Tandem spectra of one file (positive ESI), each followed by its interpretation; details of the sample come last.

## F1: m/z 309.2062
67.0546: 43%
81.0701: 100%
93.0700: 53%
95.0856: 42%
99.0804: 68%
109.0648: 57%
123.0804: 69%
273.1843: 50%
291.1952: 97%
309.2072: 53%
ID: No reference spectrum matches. No formula scored well. Losses from the precursor: H2O to 291.1952, 2 H2O to 273.1843. Fragments with one fitting formula: 95.0856 C7H11+, 93.0700 C7H9+, 81.0701 C6H9+, 67.0546 C5H7+. RT 2.5 min.

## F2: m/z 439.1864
72.0811: 53% <C4H10N+>
201.0546: 100% <C12H9O3+>
256.0603: 64% <C14H10NO4+>
291.0647: 14% <C18H11O4+>
298.1070: 24% <C17H16NO4+>
323.0911: 69% <C19H15O5+>
324.0944: 15%
422.1598: 47% <C24H24NO6+ (loss of NH3)>
423.1637: 14%
439.1866: 79% <C24H27N2O6+ precursor>
ID: C24H27N2O6+; most likely C24H26N2O6 as [M+H]+. No structure assigned. RT 2.5 min.

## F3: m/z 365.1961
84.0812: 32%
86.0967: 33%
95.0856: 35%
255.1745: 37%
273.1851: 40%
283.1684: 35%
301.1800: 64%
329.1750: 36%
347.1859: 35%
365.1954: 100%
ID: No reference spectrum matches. Formula candidates: C21H25N4O2+ (100% of fragment height). If right, neutral C21H24N4O2, [M+H]+. If C21H25N4O2+: main product ions: 347.1859 C21H23N4O+, 329.1750 C21H21N4+, 283.1684 C19H23O2+, 255.1745 C18H23O+, 95.0856 C7H11+, 86.0967 C5H12N+, 84.0812 C5H10N+. Losses from the precursor: H2O to 347.1859, 2 H2O to 329.1750. RT 2.6 min.

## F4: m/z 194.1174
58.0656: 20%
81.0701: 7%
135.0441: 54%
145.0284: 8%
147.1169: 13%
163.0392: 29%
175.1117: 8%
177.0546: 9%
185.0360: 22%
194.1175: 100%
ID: C11H16NO2+; most likely C11H15NO2 as [M+H]+. No structure assigned. RT 2.8 min.

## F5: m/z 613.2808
70.0655: 18% <C4H8N+>
86.0966: 20% <C5H12N+>
126.0220: 52% <C2H8NO3S+>
208.0637: 19% <C7H14NO4S+>
227.1434: 16% <C16H19O+>
319.2421: 24%
337.2527: 58%
462.2678: 100%
463.2705: 33%
480.2768: 28%
ID: Tentatively 3-Sulfocholyltaurine, CC(CCC(=O)NCCS(=O)(=O)O)C1CCC2C3C(O)CC4CC(OS(=O)(=O)O)CCC4(C)C3CC(O)C12C or a related isomer (C26H45NO10S2, [M+NH4]+). Class: Steroids and steroid derivatives. RT 2.8 min.
Structure candidates for C26H45NO10S2 [M+NH4]+, most likely first: 3-Sulfocholyltaurine, CC(CCC(=O)NCCS(=O)(=O)O)C1CCC2C3C(O)CC4CC(OS(=O)(=O)O)CCC4(C)C3CC(O)C12C: 28%; CC(CCC(=O)NCCS(=O)(=O)O)C1CCC2C3C(OS(=O)(=O)O)CC4CC(O)CCC4(C)C3CC(O)C12C: 14%; CC(CCC(=O)NCCS(=O)(=O)O)C1CCC2C3C(O)CC4CC(O)CCC4(C)C3CC(OS(=O)(=O)O)C12C (in silico): 3%; none of these: 55%

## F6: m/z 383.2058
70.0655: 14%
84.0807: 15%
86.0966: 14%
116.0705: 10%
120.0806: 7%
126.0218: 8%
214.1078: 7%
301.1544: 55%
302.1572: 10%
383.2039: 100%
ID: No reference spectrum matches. No formula scored well. Fragments with one fitting formula: 120.0806 C8H10N+, 116.0705 C5H10NO2+, 86.0966 C5H12N+, 84.0807 C5H10N+, 70.0655 C4H8N+. Often a marker: 86.0966 (leucine or isoleucine immonium), 84.0807 (lysine or pipecolate immonium), 70.0655 (proline immonium); isomers are possible. RT 2.5 min.

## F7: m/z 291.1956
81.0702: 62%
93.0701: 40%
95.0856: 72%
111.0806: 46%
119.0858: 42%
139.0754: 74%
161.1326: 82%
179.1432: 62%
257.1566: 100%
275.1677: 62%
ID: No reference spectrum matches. No formula scored well. Fragments with one fitting formula: 161.1326 C12H17+, 119.0858 C9H11+, 95.0856 C7H11+, 93.0701 C7H9+, 81.0702 C6H9+. RT 2.8 min.

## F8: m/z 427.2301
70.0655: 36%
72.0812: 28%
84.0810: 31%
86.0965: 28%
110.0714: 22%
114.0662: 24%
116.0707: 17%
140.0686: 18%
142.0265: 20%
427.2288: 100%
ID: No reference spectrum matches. No formula scored well. Fragments with one fitting formula: 116.0707 C5H10NO2+, 86.0965 C5H12N+, 84.0810 C5H10N+, 72.0812 C4H10N+, 70.0655 C4H8N+. Often a marker: 86.0965 (leucine or isoleucine immonium), 84.0810 (lysine or pipecolate immonium), 70.0655 (proline immonium); isomers are possible. RT 2.5 min.

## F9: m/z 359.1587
70.0655: 12% <C4H8N+>
72.0810: 6% <C4H10N+>
84.0809: 14% <C5H10N+>
86.0966: 21% <C5H12N+>
116.0704: 7% <C5H10NO2+>
120.0808: 6% <C8H10N+>
132.1016: 4% <C6H14NO2+>
217.1217: 8% <C14H17O2+>
245.1264: 26% <C12H18N2NaO2+>
359.1579: 100% <C17H24N2NaO5+ precursor>
ID: Ion formula probably C17H24N2NaO5+. A better scan would help confirm this. RT 2.5 min.

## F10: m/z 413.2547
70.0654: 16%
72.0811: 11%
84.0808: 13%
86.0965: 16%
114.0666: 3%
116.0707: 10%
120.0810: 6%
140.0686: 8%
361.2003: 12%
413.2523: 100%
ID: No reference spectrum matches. Formula candidates: C23H33N4O3+ (97% of fragment height). Fragments with one fitting formula: 120.0810 C8H10N+, 116.0707 C5H10NO2+, 86.0965 C5H12N+, 84.0808 C5H10N+, 72.0811 C4H10N+, 70.0654 C4H8N+. Often a marker: 120.0810 (phenylalanine immonium), 86.0965 (leucine or isoleucine immonium), 84.0808 (lysine or pipecolate immonium); isomers are possible. RT 2.5 min.

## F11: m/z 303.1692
124.0758: 23% <C7H10NO+>
138.0914: 4%
180.1021: 100% <C10H14NO2+>
181.1055: 12%
303.1694: 3% <C17H23N2O3+ precursor>
ID: Ion formula probably C17H23N2O3+. RT 3.0 min.

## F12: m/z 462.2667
126.0220: 100% <C2H8NO3S+>
199.1481: 20% <C15H19+>
208.0638: 27% <C7H14NO4S+>
209.1325: 34% <C16H17+>
213.1638: 18% <C16H21+>
227.1435: 31% <C16H19O+>
319.2418: 36% <C24H31+>
337.2523: 70% <C24H33O+>
338.2556: 18%
462.2672: 66% <C26H40NO4S+ precursor>
ID: Ion formula probably C26H40NO4S+. RT 3.1 min.

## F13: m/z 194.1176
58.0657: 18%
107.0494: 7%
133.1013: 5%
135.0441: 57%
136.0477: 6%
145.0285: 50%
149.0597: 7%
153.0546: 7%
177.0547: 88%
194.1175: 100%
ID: Ion formula probably C11H16NO2+. RT 2.5 min.

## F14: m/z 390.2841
71.0860: 17% <C5H11+>
81.0702: 18% <C6H9+>
93.0700: 16% <C7H9+>
95.0855: 16% <C7H11+>
104.0706: 26%
109.1012: 14% <C8H13+>
130.0652: 14%
149.0235: 100% <C8H5O3+>
291.1953: 37% <C18H27O3+ (loss of C2H13NO3)>
295.0992: 20%
ID: Ion formula probably C20H40NO6+. A better scan would help confirm this. RT 3.2 min.

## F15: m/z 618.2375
148.0038: 100%
395.2557: 27%
396.2593: 8%
484.2488: 18%
485.2504: 5%
502.2591: 19%
503.2635: 6%
520.2698: 24% <C26H43NNaO6S+ (loss of H2O4S)>
521.2725: 9%
538.2816: 5% <C26H45NNaO7S+ (loss of SO3)>
ID: Tentatively 3-Sulfocholyltaurine, CC(CCC(=O)NCCS(=O)(=O)O)C1CCC2C3C(O)CC4CC(OS(=O)(=O)O)CCC4(C)C3CC(O)C12C or a related isomer (C26H45NO10S2, [M+Na]+). Class: Steroids and steroid derivatives. RT 3.2 min.
Structure candidates for C26H45NO10S2 [M+Na]+, most likely first: 3-Sulfocholyltaurine, CC(CCC(=O)NCCS(=O)(=O)O)C1CCC2C3C(O)CC4CC(OS(=O)(=O)O)CCC4(C)C3CC(O)C12C: 14%; CC(CCC(=O)NCCS(=O)(=O)O)C1CCC2C3C(OS(=O)(=O)O)CC4CC(O)CCC4(C)C3CC(O)C12C: 9%; CC(CCC(=O)NCCS(=O)(=O)O)C1CCC2C3C(OS(=O)(=O)O)C(O)C4CC(O)CCC4(C)C3CCC12C: 7%; none of these: 70%

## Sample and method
Organism or sample type: Mus musculus
Instrument: Q Exactive
Study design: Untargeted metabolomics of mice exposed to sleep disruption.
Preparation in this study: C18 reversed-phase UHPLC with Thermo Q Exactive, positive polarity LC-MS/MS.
Sample: method: C18 reversed-phase UHPLC, positive mode, Q Exactive; treatment: sleep disruption (group not specified); strain: C57BL/6N
Study: ONR MouseStudy
